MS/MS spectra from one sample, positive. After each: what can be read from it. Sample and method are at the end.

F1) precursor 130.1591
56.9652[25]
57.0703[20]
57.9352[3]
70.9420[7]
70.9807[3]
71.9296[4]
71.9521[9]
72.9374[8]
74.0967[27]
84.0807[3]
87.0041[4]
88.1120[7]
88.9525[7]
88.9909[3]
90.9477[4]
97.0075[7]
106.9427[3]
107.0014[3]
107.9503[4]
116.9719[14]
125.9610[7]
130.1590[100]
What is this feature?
The ion is C8H20N+. Observed at 0.3 min.

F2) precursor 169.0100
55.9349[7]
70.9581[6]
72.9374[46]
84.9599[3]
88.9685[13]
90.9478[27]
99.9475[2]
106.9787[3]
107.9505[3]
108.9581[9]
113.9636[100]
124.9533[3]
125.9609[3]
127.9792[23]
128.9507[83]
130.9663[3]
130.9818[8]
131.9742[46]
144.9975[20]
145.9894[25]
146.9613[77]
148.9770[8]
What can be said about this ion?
Likely inorganic or metal-containing ion. (p = 0.80). Observed at 0.3 min.

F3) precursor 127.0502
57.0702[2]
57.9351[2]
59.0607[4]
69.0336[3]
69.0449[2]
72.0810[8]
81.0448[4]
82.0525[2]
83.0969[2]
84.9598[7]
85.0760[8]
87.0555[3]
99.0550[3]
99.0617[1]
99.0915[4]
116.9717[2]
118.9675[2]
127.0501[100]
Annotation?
C5H7N2O2+; most likely C5H6N2O2 as [M+H]+. No structure assigned. Observed at 7.7 min.

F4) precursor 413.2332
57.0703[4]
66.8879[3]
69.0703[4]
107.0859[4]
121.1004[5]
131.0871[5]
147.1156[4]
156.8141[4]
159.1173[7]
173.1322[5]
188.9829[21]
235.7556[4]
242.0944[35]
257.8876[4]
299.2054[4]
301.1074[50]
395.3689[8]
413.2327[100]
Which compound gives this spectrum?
Ion formula probably C20H38NaO5S+. (p = 0.73). Observed at 7.7 min.
Candidates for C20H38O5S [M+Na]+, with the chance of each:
  CCCCC(CC)COC(=O)CS(=O)CC(=O)OCC(CC)CCCC (in silico) (11%)
  something else (89%)
Assigned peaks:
  57.0703 C4H9+
  69.0703 C5H9+
  107.0859 C8H11+
  121.1004 C9H13+
  159.1173 C12H15+
  173.1322 C13H17+
  188.9829 C4H6NaO5S+
  301.1074 C12H22NaO5S+
  413.2327 C20H38NaO5S+ (precursor)

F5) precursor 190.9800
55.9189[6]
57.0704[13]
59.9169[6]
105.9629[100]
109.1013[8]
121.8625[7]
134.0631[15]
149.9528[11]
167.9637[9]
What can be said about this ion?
Not annotated. Observed at 0.2 min.

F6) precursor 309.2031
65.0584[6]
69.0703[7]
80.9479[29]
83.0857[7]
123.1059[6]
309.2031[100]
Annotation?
No annotation. Observed at 7.2 min.

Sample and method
MS platform: Q Exactive
Study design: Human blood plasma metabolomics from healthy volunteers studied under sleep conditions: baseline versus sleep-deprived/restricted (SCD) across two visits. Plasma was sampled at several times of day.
Run type: blank
Method: C18 positive mode Q Exactive
Study: ONR Primary - Human-Plasma
